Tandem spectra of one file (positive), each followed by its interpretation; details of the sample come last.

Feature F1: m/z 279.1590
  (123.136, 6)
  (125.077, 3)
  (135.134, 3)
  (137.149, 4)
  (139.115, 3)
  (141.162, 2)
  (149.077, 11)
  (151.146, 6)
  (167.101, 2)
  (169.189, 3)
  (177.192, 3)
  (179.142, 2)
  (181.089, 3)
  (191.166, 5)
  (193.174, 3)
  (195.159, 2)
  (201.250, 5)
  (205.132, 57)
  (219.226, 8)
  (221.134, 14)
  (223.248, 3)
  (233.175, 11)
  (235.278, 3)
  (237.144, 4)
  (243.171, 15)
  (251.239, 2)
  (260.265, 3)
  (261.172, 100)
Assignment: The ion is C16H23O4+. A better scan would help confirm this. Some main peaks are unassigned, so the spectrum may be mixed. Eluted at 129 s.

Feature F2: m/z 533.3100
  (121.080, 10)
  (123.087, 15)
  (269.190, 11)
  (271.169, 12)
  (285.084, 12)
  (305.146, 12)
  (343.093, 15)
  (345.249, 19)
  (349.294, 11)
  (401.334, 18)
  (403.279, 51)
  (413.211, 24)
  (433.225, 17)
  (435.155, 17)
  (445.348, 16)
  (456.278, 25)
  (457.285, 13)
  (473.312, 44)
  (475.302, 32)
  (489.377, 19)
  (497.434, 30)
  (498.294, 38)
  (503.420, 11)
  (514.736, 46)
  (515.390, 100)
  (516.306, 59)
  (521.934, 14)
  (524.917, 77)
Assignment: Ion formula probably C28H46NaO8+. A better scan would help confirm this. Some main peaks are unassigned, so the spectrum may be mixed. Eluted at 134 s.

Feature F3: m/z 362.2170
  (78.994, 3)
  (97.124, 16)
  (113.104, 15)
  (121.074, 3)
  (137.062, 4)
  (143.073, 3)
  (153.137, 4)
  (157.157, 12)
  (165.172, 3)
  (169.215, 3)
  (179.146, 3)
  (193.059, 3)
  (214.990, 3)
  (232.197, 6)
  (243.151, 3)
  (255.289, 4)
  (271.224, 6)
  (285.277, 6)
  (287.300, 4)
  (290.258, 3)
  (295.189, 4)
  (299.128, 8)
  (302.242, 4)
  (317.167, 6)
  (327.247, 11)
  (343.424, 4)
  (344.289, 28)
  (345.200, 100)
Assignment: The ion is C17H32NO7+. A better scan would help confirm this. Some main peaks are unassigned, so the spectrum may be mixed. Eluted at 137 s.

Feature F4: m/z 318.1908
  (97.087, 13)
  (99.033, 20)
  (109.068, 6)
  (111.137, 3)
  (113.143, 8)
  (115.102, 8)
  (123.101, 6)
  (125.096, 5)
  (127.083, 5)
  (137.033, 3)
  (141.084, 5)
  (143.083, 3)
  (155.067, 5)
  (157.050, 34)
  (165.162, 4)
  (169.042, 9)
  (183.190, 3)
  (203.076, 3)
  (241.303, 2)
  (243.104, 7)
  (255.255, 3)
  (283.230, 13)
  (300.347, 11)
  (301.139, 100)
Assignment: The ion is C15H28NO6+. A better scan would help confirm this. Some main peaks are unassigned, so the spectrum may be mixed. Eluted at 138 s.

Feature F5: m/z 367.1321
  (114.023, 4)
  (160.031, 100)
  (208.127, 17) = C13H20S+•
  (232.068, 5)
  (321.221, 2)
  (335.113, 15)
  (349.265, 9)
Assignment: Tentatively COC(=O)C(NC(=O)Cc1ccccc1)C1NC(C(=O)O)C(C)(C)S1 (C17H22N2O5S, [M+H]+). A better scan would help confirm this. Eluted at 140 s.
Candidates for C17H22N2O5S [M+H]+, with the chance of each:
  COC(=O)C(NC(=O)Cc1ccccc1)C1NC(C(=O)O)C(C)(C)S1 (0.67)
  not listed (0.33)

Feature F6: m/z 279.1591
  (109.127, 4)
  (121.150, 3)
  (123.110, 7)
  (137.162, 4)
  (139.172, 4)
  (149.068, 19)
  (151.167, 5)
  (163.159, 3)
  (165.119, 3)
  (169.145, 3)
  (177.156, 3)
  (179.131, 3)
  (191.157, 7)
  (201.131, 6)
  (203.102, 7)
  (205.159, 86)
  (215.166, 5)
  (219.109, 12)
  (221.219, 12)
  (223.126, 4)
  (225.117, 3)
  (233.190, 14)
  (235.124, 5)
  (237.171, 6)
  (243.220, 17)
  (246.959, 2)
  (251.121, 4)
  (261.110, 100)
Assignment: The ion is C16H23O4+. A better scan would help confirm this. Some main peaks are unassigned, so the spectrum may be mixed. Eluted at 154 s.

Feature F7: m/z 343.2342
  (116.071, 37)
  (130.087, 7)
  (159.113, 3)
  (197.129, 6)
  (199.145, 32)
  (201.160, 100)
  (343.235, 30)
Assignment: Tentative formulas, best first: C16H31N4O4+, score 0.14. Low-mass fragments fit 130.087 C6H12NO2+, 116.071 C5H10NO2+. Eluted at 165 s.

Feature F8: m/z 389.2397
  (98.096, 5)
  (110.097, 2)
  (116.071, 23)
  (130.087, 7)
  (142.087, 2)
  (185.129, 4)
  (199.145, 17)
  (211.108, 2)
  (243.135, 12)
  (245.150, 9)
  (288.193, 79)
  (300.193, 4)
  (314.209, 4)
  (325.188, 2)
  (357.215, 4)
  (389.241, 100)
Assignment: Low-mass fragments fit 130.087 C6H12NO2+, 116.071 C5H10NO2+, 98.096 C6H12N+. Eluted at 166 s.

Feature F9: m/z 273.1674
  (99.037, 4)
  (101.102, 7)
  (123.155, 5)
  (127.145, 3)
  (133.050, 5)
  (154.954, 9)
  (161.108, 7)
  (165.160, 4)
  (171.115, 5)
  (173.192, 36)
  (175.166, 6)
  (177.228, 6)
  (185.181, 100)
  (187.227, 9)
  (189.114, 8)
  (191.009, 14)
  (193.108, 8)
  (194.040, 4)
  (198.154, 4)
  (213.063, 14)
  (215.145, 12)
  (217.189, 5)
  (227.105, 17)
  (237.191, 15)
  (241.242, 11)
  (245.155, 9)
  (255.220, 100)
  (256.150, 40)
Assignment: Precursor loses HCl to 237.191. Low-mass fragments fit 161.108 C10H13N2+. Eluted at 168 s.

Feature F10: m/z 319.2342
  (116.071, 18) = C5H10NO2+
  (187.145, 100) = C9H19N2O2+
  (319.235, 14) = C14H31N4O4+ precursor
Assignment: C14H31N4O4+; most likely C14H30N4O4 as [M+H]+. No structure assigned. Eluted at 171 s.
Candidates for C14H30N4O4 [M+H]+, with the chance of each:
  COC(=O)NCCCNCCCCNCCCNC(=O)OC (in silico) (0.20)
  not listed (0.80)

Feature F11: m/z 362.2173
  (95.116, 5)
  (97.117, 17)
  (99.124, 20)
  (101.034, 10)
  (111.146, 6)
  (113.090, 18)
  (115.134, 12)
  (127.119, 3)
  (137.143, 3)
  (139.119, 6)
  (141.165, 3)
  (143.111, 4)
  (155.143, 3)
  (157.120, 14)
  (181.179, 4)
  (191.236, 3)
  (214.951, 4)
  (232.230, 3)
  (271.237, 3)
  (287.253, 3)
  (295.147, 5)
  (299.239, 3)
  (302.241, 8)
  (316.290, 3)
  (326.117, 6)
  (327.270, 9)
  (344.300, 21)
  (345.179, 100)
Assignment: The ion is C17H32NO7+. A better scan would help confirm this. Eluted at 174 s.

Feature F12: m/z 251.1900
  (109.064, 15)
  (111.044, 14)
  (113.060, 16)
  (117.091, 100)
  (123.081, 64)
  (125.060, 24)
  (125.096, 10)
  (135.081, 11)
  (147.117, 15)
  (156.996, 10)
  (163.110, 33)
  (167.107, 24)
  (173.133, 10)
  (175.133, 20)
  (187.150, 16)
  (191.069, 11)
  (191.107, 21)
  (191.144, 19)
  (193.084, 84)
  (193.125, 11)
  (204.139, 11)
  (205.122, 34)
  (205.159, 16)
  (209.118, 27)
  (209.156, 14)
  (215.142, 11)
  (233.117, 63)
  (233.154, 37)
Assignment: No annotation. Eluted at 174 s.

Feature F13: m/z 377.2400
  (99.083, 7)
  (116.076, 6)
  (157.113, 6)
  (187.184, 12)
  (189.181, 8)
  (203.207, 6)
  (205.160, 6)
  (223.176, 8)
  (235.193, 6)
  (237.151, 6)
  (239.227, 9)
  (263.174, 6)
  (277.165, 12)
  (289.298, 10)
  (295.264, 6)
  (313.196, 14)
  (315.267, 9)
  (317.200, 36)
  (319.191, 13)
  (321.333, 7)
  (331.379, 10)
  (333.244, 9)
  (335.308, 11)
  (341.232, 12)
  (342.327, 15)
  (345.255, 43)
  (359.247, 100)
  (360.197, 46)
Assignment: Ion formula probably C16H33N4O6+. A better scan would help confirm this. Some main peaks are unassigned, so the spectrum may be mixed. Eluted at 175 s.

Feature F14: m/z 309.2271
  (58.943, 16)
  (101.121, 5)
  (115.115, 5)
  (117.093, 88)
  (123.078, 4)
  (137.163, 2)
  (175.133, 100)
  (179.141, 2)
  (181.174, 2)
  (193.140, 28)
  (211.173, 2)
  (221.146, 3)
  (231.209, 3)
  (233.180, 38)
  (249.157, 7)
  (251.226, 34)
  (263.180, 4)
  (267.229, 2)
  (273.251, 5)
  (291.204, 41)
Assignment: The ion is C15H33O6+. A better scan would help confirm this. Some main peaks are unassigned, so the spectrum may be mixed. Eluted at 181 s.

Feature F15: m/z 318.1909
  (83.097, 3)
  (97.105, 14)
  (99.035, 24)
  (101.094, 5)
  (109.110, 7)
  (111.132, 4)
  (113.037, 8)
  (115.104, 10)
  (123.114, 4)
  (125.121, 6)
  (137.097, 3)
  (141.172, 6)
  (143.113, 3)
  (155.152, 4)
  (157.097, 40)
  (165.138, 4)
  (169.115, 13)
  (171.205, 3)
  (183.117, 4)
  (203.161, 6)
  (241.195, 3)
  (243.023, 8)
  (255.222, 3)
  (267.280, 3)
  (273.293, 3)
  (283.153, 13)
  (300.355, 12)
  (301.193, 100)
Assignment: The ion is C15H28NO6+. A better scan would help confirm this. Some main peaks are unassigned, so the spectrum may be mixed. Eluted at 184 s.

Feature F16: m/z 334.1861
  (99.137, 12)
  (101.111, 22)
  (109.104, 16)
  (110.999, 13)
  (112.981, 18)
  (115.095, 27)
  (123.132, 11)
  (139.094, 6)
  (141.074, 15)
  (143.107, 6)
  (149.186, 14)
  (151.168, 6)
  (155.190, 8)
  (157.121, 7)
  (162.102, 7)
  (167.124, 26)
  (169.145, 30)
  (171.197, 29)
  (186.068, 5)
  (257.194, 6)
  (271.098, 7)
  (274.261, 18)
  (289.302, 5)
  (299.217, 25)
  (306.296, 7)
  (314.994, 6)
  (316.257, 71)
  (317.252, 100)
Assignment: Ion formula probably C15H28NO7+. A better scan would help confirm this. Some main peaks are unassigned, so the spectrum may be mixed. Eluted at 185 s.

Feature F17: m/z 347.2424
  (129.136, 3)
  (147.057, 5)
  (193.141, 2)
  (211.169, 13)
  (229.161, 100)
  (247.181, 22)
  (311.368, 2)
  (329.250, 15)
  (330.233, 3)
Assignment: The ion is C18H35O6+. A better scan would help confirm this. Some main peaks are unassigned, so the spectrum may be mixed. Eluted at 190 s.

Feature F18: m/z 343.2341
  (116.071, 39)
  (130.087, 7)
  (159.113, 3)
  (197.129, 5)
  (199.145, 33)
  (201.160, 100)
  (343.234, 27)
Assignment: Tentative formulas, best first: C16H31N4O4+, score 0.16. Low-mass fragments fit 130.087 C6H12NO2+, 116.071 C5H10NO2+. Eluted at 194 s.

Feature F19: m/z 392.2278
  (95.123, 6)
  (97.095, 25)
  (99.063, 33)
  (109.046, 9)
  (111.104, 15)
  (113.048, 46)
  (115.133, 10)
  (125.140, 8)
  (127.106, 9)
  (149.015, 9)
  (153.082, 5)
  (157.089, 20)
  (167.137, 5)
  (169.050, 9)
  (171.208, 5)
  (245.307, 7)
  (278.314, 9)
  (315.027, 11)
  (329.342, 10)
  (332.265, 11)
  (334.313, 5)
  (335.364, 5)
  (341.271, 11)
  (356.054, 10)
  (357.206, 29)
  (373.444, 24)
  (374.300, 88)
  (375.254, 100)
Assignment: Ion formula probably C18H34NO8+. A better scan would help confirm this. Some main peaks are unassigned, so the spectrum may be mixed. Eluted at 202 s.

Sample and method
Source: Homo sapiens
Instrument: LTQ Orbitrap Velos
Time: 48 h
Treatment: Ebola virus infection
Method: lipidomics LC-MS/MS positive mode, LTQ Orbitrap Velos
Material: hepatocarcinoma cell line cells
Extract: chloroform/methanol lipid phase (MPLEx)
Dataset: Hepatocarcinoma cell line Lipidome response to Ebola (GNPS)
Tags: omics, lipidomics, Ebola
